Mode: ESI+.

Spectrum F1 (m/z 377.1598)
peaks = [(361.1307, 100), (315.1235, 82, "C18H19O5+ loss of C2H6O2"), (333.1347, 62), (361.1696, 60), (343.1187, 51, "C19H19O6+ loss of CH6O"), (269.1175, 49, "C17H17O3+"), (297.1127, 48, "C18H17O4+ loss of C2H8O3"), (287.1283, 45, "C17H19O4+ loss of C3H6O3"), (315.1595, 45, "C19H23O4+ loss of CH2O3"), (273.1125, 44, "C16H17O4+"), (241.1227, 43, "C16H17O2+"), (255.1024, 39, "C16H15O3+"), (343.1548, 37), (255.1381, 35, "C17H19O2+"), (227.1073, 33, "C15H15O2+"), (199.1121, 32, "C14H15O+"), (213.0916, 31, "C14H13O2+"), (297.1487, 31, "C19H21O3+ loss of CH4O4"), (301.1120, 29), (157.1012, 28, "C12H13+"), (301.1455, 28), (225.1277, 27, "C16H17O+"), (173.0964, 27, "C12H13O+"), (243.1378, 27, "C16H19O2+"), (317.1384, 27, "C18H21O5+ loss of C2H4O2"), (347.1251, 26), (245.1158, 26), (271.1329, 26, "C17H19O3+")]
Call: The ion is C20H25O7+. Elutes at 4.5 min.

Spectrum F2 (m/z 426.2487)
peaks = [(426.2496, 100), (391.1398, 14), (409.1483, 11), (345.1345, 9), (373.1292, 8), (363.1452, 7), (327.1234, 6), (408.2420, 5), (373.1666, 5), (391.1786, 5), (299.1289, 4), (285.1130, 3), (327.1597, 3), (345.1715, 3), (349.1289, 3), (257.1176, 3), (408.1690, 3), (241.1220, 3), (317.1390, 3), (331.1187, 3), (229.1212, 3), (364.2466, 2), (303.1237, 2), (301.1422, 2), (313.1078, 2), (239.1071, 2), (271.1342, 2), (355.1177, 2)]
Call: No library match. Formula: undetermined. Elutes at 4.6 min.

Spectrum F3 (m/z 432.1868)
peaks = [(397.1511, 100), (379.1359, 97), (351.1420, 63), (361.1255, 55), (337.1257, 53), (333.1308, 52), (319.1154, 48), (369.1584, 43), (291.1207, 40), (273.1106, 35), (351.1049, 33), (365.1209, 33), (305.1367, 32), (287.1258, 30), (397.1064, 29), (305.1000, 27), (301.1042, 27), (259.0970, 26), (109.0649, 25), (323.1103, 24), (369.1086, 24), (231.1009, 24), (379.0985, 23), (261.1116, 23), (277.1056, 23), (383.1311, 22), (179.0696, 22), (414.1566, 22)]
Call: The ion is C19H30NO10+. This ion alone may not settle the call. Elutes at 4.7 min.

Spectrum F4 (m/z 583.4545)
peaks = [(566.4277, 100, "C30H56N5O5+ loss of NH3"), (548.4172, 29, "C30H54N5O4+ loss of H2O + NH3"), (114.0914, 19, "C6H12NO+"), (209.1646, 15, "C12H21N2O+"), (322.2491, 14, "C18H32N3O2+"), (435.3326, 10, "C24H43N4O3+"), (228.1597, 7, "C12H22NO3+"), (226.1905, 6), (96.0808, 5, "C6H10N+"), (453.3448, 3), (341.2428, 3), (339.2753, 3), (113.1078, 2), (109.0647, 2)]
Call: Likely formula C30H55N5O5 ([M+NH4]+, ion C30H59N6O5+). Elutes at 4.9 min.
Chance of each structure for C30H55N5O5 [M+NH4]+: O=C1CCCCCNC(=O)CCCCCNC(=O)CCCCCNC(=O)CCCCCNC(=O)CCCCCN1 (49%); none of these (51%)

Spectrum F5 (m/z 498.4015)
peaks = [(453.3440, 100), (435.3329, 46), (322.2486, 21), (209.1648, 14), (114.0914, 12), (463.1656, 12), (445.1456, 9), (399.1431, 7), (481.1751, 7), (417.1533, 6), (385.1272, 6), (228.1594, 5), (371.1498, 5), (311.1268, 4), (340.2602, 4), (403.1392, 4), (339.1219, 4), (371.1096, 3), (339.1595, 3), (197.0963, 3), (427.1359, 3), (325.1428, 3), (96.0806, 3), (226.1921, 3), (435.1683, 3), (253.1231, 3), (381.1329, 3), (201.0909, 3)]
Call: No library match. Formula: undetermined. Losses from the precursor: C2H7N to 453.3440. Low-mass fragments fit 114.0914 C6H12NO+. Elutes at 4.5 min.

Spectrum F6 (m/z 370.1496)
peaks = [(335.1494, 100), (335.1125, 91, "C17H19O7+ loss of H2O + NH3"), (353.1231, 76, "C17H21O8+ loss of NH3"), (317.1387, 73), (353.1606, 68), (289.1436, 56), (307.1178, 47, "C16H19O6+ loss of CH5NO2"), (289.1074, 45, "C16H17O5+ loss of CH7NO3"), (317.1020, 37, "C17H17O6+ loss of 2 H2O + NH3"), (271.1330, 35), (307.1543, 31), (261.1123, 29, "C15H17O4+"), (243.1385, 26, "C16H19O2+"), (299.1281, 24), (352.1406, 23), (243.1016, 20, "C15H15O3+"), (247.0969, 20, "C14H15O4+"), (306.1370, 20), (271.0970, 19, "C16H15O4+ loss of CH9NO4"), (229.1227, 18, "C15H17O2+"), (229.0870, 17, "C14H13O3+"), (275.1269, 17), (245.1174, 16, "C15H17O3+"), (215.1067, 16, "C14H15O2+"), (275.0937, 15), (370.1508, 15, "precursor"), (173.0962, 15, "C12H13O+"), (157.1011, 14, "C12H13+")]
Call: Likely formula C17H20O8 ([M+NH4]+, ion C17H24NO8+). Elutes at 4.5 min.

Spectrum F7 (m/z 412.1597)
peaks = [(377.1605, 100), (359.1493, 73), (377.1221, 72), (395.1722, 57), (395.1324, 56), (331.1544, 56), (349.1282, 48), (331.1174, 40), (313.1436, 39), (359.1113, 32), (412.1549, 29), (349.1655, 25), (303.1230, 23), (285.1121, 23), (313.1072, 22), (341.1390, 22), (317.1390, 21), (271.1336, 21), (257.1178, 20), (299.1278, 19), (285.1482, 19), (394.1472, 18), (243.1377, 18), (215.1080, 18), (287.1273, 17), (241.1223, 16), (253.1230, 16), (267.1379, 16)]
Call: Likely formula C19H22O9 ([M+NH4]+, ion C19H26NO9+). Elutes at 4.8 min.

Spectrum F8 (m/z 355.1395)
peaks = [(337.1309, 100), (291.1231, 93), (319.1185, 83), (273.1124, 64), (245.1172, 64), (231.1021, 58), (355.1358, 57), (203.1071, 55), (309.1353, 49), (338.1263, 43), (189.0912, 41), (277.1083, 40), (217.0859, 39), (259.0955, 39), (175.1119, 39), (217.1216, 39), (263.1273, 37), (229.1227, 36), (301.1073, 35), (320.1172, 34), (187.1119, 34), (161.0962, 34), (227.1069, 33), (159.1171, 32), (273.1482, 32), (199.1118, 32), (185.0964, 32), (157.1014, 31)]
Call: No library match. Formula: undetermined. Losses from the precursor: 2 H2O to 319.1185, 3 H2O to 301.1073, CH2O2 + H2O to 291.1231. Low-mass fragments fit 159.1171 C12H15+, 157.1014 C12H13+. Elutes at 4.2 min.

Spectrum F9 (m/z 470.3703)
peaks = [(453.3437, 100, "C24H45N4O4+ loss of NH3"), (435.3331, 46, "C24H43N4O3+ loss of H2O + NH3"), (322.2492, 22, "C18H32N3O2+"), (209.1649, 18, "C12H21N2O+"), (114.0914, 13, "C6H12NO+"), (96.0808, 6, "C6H10N+"), (228.1595, 5, "C12H22NO3+"), (226.1915, 5, "C12H24N3O+"), (340.2599, 3), (113.1074, 3), (417.1592, 2), (227.1752, 2), (435.1770, 2)]
Call: Tentatively O=C1CCCCCNC(=O)CCCCCNC(=O)CCCCCNC(=O)CCCCCN1 (C24H44N4O4, [M+NH4]+). Class: Lactams. Elutes at 4.4 min.
Chance of each structure for C24H44N4O4 [M+NH4]+: O=C1CCCCCNC(=O)CCCCCNC(=O)CCCCCNC(=O)CCCCCN1 (63%); none of these (37%)

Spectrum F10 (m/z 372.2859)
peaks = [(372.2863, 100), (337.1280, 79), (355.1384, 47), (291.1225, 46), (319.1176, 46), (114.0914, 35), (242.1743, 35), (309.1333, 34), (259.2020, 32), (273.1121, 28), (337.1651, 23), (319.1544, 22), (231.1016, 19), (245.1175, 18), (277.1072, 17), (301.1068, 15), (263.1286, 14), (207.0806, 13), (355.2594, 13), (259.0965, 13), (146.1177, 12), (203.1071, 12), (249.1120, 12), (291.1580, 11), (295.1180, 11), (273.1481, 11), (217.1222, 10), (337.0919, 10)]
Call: The ion is C19H38N3O4+. This scan alone may not settle the call. Much of the strong signal is not assigned to this ion. Elutes at 4.3 min.

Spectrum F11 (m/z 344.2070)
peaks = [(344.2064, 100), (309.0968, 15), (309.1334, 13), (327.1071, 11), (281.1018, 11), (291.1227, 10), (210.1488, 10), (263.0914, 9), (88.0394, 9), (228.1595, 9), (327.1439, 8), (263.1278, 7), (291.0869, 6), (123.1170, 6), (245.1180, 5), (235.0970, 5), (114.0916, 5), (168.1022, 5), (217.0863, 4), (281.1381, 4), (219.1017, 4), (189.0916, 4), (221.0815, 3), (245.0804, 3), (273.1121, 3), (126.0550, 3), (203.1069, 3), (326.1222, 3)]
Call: Probably not a sample metabolite as such: calcium adduct ion, CaC12H33N4O3Na+. Elutes at 3.7 min.

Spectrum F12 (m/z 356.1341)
peaks = [(321.1338, 100), (339.1453, 86), (321.0970, 65, "C16H17O7+ loss of H2O + NH3"), (303.1232, 61), (338.1251, 59), (339.1074, 58, "C16H19O8+ loss of NH3"), (275.1278, 55), (293.1024, 43, "C15H17O6+ loss of CH5NO2"), (293.1391, 38), (275.0919, 35, "C15H15O5+ loss of CH7NO3"), (320.1151, 29), (257.1181, 27), (229.1216, 27, "C15H17O2+"), (356.1342, 25, "precursor"), (278.1036, 25), (292.1200, 24), (303.0867, 22, "C16H15O6+ loss of 2 H2O + NH3"), (338.1604, 22), (247.0970, 21, "C14H15O4+"), (215.1064, 21, "C14H15O2+"), (306.0984, 21, "C15H16NO6+ loss of CH6O2"), (324.1087, 20, "C15H18NO7+ loss of CH4O"), (203.1070, 19, "C13H15O2+"), (187.1114, 19, "C13H15O+"), (310.1299, 18), (189.0908, 18, "C12H13O2+"), (201.0913, 18, "C13H13O2+"), (231.1025, 18, "C14H15O3+")]
Call: The ion is C16H22NO8+. Elutes at 3.9 min.

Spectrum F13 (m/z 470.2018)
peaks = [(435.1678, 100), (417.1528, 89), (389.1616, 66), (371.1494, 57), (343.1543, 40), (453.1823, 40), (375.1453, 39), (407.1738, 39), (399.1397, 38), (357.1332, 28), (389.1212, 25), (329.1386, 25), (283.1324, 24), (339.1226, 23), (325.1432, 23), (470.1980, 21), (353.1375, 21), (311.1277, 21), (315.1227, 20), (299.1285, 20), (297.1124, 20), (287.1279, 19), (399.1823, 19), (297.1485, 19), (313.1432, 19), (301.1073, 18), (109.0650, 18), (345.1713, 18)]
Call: Likely formula C22H28O10 ([M+NH4]+, ion C22H32NO10+). Elutes at 5.0 min.

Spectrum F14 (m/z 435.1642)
peaks = [(435.1642, 100, "precursor"), (417.1541, 28, "C22H25O8+ loss of H2O"), (371.1476, 14), (399.1402, 13), (353.1375, 11), (389.1632, 11), (241.1224, 9, "C16H17O2+"), (311.1274, 9, "C19H19O4+"), (325.1444, 8, "C20H21O4+"), (283.1334, 8, "C18H19O3+"), (371.1926, 8), (329.1389, 7, "C19H21O5+"), (373.1641, 7, "C21H25O6+ loss of CH2O3"), (225.1278, 7, "C16H17O+"), (255.1381, 7, "C17H19O2+"), (173.0966, 7, "C12H13O+"), (265.1228, 6, "C18H17O2+"), (269.1179, 6, "C17H17O3+"), (357.1368, 6), (311.1647, 6, "C20H23O3+"), (353.1766, 6), (163.0757, 6, "C10H11O2+"), (309.1477, 6), (95.0491, 6, "C6H7O+"), (403.1428, 6), (417.1985, 6), (307.1318, 6), (199.1118, 6, "C14H15O+")]
Call: Best ion formula, uncertain: C22H27O9+. Elutes at 5.1 min.

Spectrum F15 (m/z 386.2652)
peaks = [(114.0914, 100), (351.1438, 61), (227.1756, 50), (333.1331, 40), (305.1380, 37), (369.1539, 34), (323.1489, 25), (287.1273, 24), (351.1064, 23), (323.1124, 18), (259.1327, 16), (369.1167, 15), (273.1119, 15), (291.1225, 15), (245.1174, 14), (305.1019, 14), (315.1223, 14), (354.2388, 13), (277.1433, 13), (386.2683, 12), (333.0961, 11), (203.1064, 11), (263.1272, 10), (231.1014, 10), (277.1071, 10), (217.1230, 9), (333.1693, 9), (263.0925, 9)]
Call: Likely formula C19H35N3O5 ([M+H]+, ion C19H36N3O5+). Much of the strong signal is not assigned to this ion. Elutes at 4.6 min.

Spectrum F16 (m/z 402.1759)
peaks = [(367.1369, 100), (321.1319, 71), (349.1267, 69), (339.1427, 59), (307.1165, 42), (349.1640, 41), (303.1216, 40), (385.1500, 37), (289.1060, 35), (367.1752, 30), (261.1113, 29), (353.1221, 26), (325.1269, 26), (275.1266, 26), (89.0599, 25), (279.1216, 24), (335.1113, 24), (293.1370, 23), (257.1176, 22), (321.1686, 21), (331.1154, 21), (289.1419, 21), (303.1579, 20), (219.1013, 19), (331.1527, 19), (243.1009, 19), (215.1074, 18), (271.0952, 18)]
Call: Likely formula C18H24O9 ([M+NH4]+, ion C18H28NO9+). Elutes at 5.1 min.

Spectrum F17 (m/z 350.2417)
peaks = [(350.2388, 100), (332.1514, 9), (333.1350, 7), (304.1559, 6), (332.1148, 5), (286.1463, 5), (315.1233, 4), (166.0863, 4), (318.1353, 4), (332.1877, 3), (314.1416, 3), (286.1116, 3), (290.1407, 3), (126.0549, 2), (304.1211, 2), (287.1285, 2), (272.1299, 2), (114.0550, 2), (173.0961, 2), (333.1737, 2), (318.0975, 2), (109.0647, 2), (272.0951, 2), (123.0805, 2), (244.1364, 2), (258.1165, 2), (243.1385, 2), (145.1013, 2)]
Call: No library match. Formula: undetermined. Low-mass fragments fit 145.1013 C11H13+, 126.0549 C6H8NO2+, 123.0805 C8H11O+, 114.0550 C5H8NO2+, 109.0647 C7H9O+. Elutes at 4.9 min.

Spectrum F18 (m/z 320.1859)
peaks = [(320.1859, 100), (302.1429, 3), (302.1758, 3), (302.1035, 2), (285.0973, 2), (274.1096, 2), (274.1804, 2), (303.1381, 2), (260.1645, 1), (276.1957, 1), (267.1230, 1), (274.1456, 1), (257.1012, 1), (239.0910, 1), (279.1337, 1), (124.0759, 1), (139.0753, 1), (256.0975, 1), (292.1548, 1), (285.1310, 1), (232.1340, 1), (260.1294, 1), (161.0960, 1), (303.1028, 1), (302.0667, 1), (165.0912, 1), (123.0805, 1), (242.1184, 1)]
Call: Best ion formula, uncertain: C18H26NO4+. Elutes at 3.8 min.

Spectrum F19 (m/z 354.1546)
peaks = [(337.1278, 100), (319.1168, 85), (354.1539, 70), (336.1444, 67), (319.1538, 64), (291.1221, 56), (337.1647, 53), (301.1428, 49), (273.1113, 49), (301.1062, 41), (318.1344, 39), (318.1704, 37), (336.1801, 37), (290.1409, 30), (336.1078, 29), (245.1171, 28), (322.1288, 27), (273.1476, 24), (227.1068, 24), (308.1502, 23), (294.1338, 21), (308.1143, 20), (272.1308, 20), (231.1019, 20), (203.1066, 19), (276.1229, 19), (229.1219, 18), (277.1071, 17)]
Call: The ion is C17H24NO7+. Elutes at 4.4 min.

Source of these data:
Source given for the study: environmental samples
Acquired on: Q Exactive
Run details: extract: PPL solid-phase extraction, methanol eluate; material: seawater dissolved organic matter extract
Data set: Non-targeted Environmental Metabolomics of Marine DOM - EXPORTS 2018
